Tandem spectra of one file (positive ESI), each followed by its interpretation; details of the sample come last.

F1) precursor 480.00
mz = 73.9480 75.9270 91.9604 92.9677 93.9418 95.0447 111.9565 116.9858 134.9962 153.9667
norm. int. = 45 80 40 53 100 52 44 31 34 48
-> Reads as inorganic or metal-containing ion. (p = 0.80). RT 0.4 min.

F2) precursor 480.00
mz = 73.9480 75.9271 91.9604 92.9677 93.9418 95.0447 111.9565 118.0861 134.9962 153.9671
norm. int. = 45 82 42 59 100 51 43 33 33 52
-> Reads as inorganic or metal-containing ion. (p = 0.80). RT 0.4 min.

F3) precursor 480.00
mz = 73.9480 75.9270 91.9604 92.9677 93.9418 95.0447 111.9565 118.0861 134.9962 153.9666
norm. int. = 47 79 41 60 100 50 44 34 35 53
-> Reads as inorganic or metal-containing ion. (p = 0.80). RT 0.4 min.

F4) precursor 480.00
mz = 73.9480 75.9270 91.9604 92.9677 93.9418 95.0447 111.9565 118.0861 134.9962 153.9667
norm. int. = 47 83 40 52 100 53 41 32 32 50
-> Reads as inorganic or metal-containing ion. (p = 0.80). RT 0.4 min.

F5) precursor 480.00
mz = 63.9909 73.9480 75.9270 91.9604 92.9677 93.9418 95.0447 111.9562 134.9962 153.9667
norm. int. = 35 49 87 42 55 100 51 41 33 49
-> Reads as inorganic or metal-containing ion. (p = 0.80). RT 0.4 min.

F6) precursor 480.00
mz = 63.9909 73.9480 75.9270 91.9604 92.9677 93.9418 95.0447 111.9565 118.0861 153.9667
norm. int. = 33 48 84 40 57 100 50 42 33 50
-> Reads as inorganic or metal-containing ion. (p = 0.80). RT 0.5 min.

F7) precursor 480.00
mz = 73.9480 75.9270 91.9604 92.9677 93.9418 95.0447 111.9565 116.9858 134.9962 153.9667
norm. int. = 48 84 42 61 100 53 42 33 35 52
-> Reads as inorganic or metal-containing ion. (p = 0.80). RT 0.5 min.

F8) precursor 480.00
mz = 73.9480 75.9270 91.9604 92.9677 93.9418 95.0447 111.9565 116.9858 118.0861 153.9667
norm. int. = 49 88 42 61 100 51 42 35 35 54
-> Reads as inorganic or metal-containing ion. (p = 0.80). RT 0.5 min.

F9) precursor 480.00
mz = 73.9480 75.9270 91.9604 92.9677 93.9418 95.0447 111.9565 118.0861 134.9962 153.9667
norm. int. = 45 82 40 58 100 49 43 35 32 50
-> Reads as inorganic or metal-containing ion. (p = 0.80). RT 0.5 min.

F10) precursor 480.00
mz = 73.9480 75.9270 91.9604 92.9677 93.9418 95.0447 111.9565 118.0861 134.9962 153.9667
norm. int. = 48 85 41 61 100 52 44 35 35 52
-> Reads as inorganic or metal-containing ion. (p = 0.80). RT 0.5 min.

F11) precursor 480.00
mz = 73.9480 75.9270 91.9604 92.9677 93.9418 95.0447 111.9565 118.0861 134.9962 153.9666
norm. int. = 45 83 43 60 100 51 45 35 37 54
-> Reads as inorganic or metal-containing ion. (p = 0.80). RT 0.5 min.

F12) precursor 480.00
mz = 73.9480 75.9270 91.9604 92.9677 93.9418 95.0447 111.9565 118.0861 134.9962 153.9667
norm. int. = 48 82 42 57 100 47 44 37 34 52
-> Reads as inorganic or metal-containing ion. (p = 0.80). RT 0.5 min.

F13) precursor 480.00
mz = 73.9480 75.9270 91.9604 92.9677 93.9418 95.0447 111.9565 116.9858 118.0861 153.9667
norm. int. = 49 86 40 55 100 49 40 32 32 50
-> Reads as inorganic or metal-containing ion. (p = 0.80). RT 0.5 min.

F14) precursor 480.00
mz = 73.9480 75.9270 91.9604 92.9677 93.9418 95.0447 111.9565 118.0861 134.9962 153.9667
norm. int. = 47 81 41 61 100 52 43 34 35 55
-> Reads as inorganic or metal-containing ion. (p = 0.80). RT 0.5 min.

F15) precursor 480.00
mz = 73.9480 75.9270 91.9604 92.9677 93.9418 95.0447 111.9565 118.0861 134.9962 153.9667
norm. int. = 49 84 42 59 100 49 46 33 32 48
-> Reads as inorganic or metal-containing ion. (p = 0.80). RT 0.5 min.

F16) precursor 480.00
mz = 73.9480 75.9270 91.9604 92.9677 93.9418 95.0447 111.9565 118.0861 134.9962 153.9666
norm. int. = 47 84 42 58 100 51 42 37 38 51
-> Reads as inorganic or metal-containing ion. (p = 0.80). RT 0.5 min.

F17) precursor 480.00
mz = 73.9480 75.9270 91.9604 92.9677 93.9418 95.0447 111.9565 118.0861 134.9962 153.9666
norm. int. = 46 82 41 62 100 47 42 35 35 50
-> Reads as inorganic or metal-containing ion. (p = 0.80). RT 0.5 min.

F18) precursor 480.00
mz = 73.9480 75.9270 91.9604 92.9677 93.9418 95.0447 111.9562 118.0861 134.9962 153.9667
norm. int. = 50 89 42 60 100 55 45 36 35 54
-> Reads as inorganic or metal-containing ion. (p = 0.80). RT 0.6 min.

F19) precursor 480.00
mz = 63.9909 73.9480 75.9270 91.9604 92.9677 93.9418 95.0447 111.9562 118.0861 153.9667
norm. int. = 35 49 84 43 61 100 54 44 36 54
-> Reads as inorganic or metal-containing ion. (p = 0.80). RT 0.6 min.

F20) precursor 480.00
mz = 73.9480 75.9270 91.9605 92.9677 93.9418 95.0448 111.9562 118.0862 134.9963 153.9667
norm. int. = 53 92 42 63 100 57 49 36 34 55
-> Reads as inorganic or metal-containing ion. (p = 0.80). RT 0.6 min.

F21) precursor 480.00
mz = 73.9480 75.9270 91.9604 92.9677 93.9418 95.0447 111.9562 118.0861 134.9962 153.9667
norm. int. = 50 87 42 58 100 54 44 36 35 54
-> Reads as inorganic or metal-containing ion. (p = 0.80). RT 0.6 min.

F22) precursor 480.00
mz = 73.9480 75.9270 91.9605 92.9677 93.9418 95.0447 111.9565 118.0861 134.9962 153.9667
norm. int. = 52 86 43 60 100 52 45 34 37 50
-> Reads as inorganic or metal-containing ion. (p = 0.80). RT 0.6 min.

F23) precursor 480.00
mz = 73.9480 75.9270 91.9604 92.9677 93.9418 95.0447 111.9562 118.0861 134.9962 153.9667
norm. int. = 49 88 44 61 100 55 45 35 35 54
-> Reads as inorganic or metal-containing ion. (p = 0.80). RT 0.6 min.

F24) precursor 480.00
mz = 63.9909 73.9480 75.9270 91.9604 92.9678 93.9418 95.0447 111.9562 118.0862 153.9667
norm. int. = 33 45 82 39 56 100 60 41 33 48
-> Reads as inorganic or metal-containing ion. (p = 0.80). RT 0.6 min.

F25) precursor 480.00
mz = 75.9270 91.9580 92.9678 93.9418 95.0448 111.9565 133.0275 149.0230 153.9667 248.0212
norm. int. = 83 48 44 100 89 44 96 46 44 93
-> Reads as inorganic or metal-containing ion. A better scan would help confirm this. (p = 0.78). RT 0.6 min.

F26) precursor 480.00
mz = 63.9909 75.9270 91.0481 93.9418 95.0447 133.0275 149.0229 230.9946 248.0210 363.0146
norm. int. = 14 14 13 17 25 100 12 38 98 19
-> Reads as inorganic or metal-containing ion. A better scan would help confirm this. (p = 0.78). RT 0.6 min.

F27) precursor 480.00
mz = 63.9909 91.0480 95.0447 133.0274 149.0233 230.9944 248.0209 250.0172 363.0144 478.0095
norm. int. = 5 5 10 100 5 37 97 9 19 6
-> Reads as inorganic or metal-containing ion. A better scan would help confirm this. (p = 0.78). RT 0.6 min.

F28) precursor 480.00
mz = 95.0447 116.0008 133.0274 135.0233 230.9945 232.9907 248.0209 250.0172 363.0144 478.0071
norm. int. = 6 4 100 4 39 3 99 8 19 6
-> Reads as inorganic or metal-containing ion. A better scan would help confirm this. (p = 0.78). RT 0.6 min.

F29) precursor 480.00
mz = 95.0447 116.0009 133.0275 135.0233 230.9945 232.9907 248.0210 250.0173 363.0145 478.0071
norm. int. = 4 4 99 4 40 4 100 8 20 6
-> Reads as inorganic or metal-containing ion. A better scan would help confirm this. (p = 0.78). RT 0.7 min.

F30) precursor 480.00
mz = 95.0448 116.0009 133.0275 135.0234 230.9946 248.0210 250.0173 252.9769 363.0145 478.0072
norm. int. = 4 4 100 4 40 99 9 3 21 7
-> Reads as inorganic or metal-containing ion. A better scan would help confirm this. (p = 0.78). RT 0.7 min.

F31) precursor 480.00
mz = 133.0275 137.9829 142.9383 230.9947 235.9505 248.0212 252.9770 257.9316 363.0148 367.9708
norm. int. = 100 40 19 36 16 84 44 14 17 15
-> Reads as inorganic or metal-containing ion. A better scan would help confirm this. (p = 0.78). RT 0.7 min.

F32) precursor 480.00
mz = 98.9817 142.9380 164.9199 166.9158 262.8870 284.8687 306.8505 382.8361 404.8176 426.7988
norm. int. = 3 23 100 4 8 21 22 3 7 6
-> Reads as inorganic or metal-containing ion. (p = 0.80). RT 0.7 min.

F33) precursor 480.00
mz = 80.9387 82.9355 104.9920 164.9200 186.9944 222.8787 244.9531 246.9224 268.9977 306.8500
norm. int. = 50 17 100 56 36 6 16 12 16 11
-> Reads as inorganic or metal-containing ion. A better scan would help confirm this. (p = 0.78). RT 0.7 min.

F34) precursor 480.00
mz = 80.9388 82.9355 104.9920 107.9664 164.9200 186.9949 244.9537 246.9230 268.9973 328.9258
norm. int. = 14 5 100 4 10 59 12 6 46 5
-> Reads as inorganic or metal-containing ion. A better scan would help confirm this. (p = 0.78). RT 0.7 min.

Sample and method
Organism listed for the study: Water
Study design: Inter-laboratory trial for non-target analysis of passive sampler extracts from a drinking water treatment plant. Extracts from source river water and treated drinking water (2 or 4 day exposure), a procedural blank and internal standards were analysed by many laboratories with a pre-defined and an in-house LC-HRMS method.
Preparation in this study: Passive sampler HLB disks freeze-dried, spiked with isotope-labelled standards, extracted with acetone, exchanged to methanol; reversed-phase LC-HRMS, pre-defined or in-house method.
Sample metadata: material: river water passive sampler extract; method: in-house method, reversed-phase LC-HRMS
